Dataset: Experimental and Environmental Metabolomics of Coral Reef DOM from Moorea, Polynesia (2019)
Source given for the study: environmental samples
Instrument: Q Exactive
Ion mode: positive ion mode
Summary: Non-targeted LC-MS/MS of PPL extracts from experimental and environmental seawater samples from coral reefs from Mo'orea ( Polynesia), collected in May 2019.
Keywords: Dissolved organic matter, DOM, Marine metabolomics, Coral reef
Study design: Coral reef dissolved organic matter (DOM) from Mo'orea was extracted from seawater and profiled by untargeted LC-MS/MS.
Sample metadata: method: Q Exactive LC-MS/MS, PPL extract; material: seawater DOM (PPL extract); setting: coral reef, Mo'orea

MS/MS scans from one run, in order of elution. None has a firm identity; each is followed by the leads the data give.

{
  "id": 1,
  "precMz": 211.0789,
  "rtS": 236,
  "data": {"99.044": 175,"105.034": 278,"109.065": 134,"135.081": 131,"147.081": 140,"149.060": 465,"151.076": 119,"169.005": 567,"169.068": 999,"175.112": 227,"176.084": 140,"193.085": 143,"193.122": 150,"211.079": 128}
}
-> C11H15O2S+; most likely C11H14O2S as [M+H]+. No structure assigned.
Annotated peaks: 99.044: C5H7O2+; 105.034: C7H5O+; 109.065: C7H9O+; 135.081: C9H11O+ loss of C2H4OS; 147.081: C10H11O+ loss of CH4OS; 149.060: C9H9O2+ loss of C2H6S; 151.076: C9H11O2+ loss of C2H4S; 169.068: C9H13OS+ loss of C2H2O; 176.084: C11H12O2+•; 211.079: precursor

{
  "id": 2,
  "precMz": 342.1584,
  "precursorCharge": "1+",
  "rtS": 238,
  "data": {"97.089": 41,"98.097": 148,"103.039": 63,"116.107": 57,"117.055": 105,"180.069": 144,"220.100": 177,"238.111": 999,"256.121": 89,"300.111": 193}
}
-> Losses from the precursor: C3H6 to 300.111. Fragments with one fitting formula: 117.055 C5H9O3+, 116.107 C6H14NO+, 103.039 C4H7O3+, 98.097 C6H12N+. Formula candidates: C13H28NO7S+, score 0.39.

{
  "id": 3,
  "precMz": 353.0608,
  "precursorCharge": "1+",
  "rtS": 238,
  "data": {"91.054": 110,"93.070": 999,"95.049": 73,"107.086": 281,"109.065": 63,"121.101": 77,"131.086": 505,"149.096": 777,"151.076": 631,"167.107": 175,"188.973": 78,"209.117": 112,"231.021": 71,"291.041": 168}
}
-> Fragments with one fitting formula: 151.076 C9H11O2+, 149.096 C10H13O+, 131.086 C10H11+, 121.101 C9H13+, 109.065 C7H9O+, 107.086 C8H11+, 95.049 C6H7O+, 93.070 C7H9+, 91.054 C7H7+.

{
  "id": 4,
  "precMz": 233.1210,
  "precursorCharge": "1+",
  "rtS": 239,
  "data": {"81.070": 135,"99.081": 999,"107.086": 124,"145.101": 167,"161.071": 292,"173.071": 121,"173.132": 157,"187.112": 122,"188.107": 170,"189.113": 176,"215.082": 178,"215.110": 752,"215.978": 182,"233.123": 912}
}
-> Losses from the precursor: H2O to 215.110. Fragments with one fitting formula: 99.081 C6H11O+, 81.070 C6H9+. Formula candidates: C11H21O3S+, score 0.27.

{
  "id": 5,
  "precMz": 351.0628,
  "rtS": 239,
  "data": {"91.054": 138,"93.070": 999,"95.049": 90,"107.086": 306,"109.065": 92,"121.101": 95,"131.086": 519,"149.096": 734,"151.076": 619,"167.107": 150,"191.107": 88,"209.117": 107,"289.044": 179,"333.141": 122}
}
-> Formula candidates: C16H16O7P+, score 0.73. If right, neutral C16H15O7P, [M+H]+. If C16H16O7P+: main product ions: 151.076 C9H11O2+, 149.096 C10H13O+, 131.086 C10H11+, 109.065 C7H9O+, 107.086 C8H11+, 95.049 C6H7O+, 93.070 C7H9+, 91.054 C7H7+.

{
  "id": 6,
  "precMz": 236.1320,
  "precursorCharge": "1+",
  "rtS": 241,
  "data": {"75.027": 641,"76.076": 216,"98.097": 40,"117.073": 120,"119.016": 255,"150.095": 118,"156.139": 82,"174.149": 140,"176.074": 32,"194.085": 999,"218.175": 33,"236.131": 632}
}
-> Losses from the precursor: C3H6 to 194.085. Formula candidates: C10H22NO3S+, score 0.79. If right, neutral C10H21NO3S, [M+H]+. If C10H22NO3S+: assigned ions: 194.085 C7H16NO3S+, 174.149 C9H20NO2+, 156.139 C9H18NO+, 150.095 C6H16NOS+, 119.016 C4H7O2S+, 117.073 C6H13S+, 76.076 C3H10NO+, 75.027 C3H7S+.

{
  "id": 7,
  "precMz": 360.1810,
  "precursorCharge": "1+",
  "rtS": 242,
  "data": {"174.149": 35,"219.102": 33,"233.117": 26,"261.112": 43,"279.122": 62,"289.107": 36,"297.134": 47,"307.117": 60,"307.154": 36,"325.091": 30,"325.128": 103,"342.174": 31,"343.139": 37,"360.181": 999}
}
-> Fragments with one fitting formula: 174.149 C9H20NO2+.

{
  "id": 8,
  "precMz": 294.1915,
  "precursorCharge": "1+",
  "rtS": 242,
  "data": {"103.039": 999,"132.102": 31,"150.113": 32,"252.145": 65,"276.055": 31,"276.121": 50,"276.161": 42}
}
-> Tentative composition C13H28NO6+.
Annotated peaks: 103.039: C4H7O3+; 252.145: C10H22NO6+ loss of C3H6

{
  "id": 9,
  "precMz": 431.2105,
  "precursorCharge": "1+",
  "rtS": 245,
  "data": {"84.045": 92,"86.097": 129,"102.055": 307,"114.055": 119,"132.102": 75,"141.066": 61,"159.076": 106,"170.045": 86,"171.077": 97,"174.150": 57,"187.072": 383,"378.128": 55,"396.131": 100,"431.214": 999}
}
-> Fragments with one fitting formula: 171.077 C7H11N2O3+, 159.076 C6H11N2O3+, 141.066 C6H9N2O2+, 132.102 C6H14NO2+, 114.055 C5H8NO2+, 102.055 C4H8NO2+, 86.097 C5H12N+, 84.045 C4H6NO+. Possible markers: 86.097 (leucine or isoleucine immonium), 84.045 (glutamate or glutamine fragment).

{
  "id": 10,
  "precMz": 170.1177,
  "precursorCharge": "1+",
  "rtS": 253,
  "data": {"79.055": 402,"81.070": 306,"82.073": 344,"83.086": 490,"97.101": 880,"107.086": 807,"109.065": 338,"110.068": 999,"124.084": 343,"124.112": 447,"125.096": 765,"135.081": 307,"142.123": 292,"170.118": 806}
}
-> Ion formula C9H16NO2+; adduct and structure open.
Annotated peaks: 79.055: C6H7+ loss of C3H9NO2; 81.070: C6H9+ loss of C3H7NO2; 83.086: C6H11+ loss of C3H5NO2; 97.101: C7H13+ loss of C2H3NO2; 107.086: C8H11+ loss of CH5NO2; 109.065: C7H9O+ loss of C2H7NO; 124.112: C8H14N+ loss of CH2O2; 125.096: C8H13O+ loss of CH3NO; 135.081: C9H11O+ loss of H2O + NH3; 142.123: C8H16NO+ loss of CO; 170.118: precursor

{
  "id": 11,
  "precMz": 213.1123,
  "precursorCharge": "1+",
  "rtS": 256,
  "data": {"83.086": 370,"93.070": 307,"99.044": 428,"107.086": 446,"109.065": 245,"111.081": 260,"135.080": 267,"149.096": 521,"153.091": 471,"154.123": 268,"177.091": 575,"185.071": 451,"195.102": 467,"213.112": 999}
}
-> C11H17O4+; most likely C11H16O4 as [M+H]+. No structure assigned.
Annotated peaks: 83.086: C6H11+; 93.070: C7H9+; 99.044: C5H7O2+; 107.086: C8H11+; 109.065: C7H9O+; 111.081: C7H11O+; 135.080: C9H11O+ loss of C2H6O3; 149.096: C10H13O+ loss of CH2O2 + H2O; 153.091: C9H13O2+ loss of C2H4O2; 177.091: C11H13O2+ loss of 2 H2O; 195.102: C11H15O3+ loss of H2O; 213.112: precursor

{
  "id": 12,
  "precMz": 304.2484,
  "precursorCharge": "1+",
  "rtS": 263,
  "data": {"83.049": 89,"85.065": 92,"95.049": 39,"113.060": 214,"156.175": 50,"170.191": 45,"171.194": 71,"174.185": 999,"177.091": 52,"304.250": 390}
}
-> Formula candidates: C16H34NO4+, score 0.78. If C16H34NO4+: assigned ions: 174.185 C10H24NO+, 170.191 C11H24N+, 156.175 C10H22N+, 113.060 C6H9O2+, 85.065 C5H9O+, 83.049 C5H7O+.

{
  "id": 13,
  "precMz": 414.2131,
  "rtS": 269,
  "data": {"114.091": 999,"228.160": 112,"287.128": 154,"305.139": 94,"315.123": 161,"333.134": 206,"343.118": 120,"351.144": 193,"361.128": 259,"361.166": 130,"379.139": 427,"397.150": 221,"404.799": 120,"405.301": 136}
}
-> Tentative composition C20H32NO8+. A better scan would help confirm this.
Annotated peaks: 228.160: C12H22NO3+; 287.128: C17H19O4+; 305.139: C17H21O5+; 315.123: C18H19O5+ loss of C2H13NO3; 333.134: C18H21O6+ loss of C2H11NO2; 351.144: C18H23O7+ loss of C2H9NO; 361.166: C20H25O6+ loss of 2 H2O + NH3

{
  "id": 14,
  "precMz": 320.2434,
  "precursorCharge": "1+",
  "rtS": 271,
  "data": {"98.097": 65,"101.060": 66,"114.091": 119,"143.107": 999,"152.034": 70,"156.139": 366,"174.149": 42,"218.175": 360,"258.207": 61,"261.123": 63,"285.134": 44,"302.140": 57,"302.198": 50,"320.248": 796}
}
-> Formula candidates: C16H34NO5+, score 0.65. If C16H34NO5+: peaks explained: 258.207 C14H28NO3+, 218.175 C11H24NO3+, 174.149 C9H20NO2+, 156.139 C9H18NO+, 143.107 C8H15O2+, 101.060 C5H9O2+.

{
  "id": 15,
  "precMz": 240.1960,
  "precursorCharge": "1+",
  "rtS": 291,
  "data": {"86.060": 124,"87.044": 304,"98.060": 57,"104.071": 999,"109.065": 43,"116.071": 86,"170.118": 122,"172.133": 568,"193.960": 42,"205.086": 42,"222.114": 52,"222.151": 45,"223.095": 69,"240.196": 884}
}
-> C14H26NO2+; most likely C14H25NO2 as [M+H]+. No structure assigned.
Possible structures for C14H25NO2 [M+H]+ (probability): CC(C)=CCN(CC=C(C)C)CCCC(=O)O (in silico) (0.11); something else (0.89)
Annotated peaks: 86.060: C4H8NO+; 87.044: C4H7O2+; 98.060: C5H8NO+; 104.071: C4H10NO2+; 109.065: C7H9O+; 116.071: C5H10NO2+; 170.118: C9H16NO2+ loss of C5H10; 172.133: C9H18NO2+ loss of C5H8; 240.196: precursor
